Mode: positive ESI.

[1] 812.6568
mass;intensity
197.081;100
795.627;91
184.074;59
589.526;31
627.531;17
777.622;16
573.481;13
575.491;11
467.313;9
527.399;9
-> Neutral losses: H2O + NH3 to 777.622. Retention time: 9.6 min.

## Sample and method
Source: Homo sapiens
Time: about 3 weeks, before tenth ECT
Treatment: electroconvulsive therapy
Clinical group: treatment-resistant depression
Method: QTOF positive mode
Material: blood plasma
Title: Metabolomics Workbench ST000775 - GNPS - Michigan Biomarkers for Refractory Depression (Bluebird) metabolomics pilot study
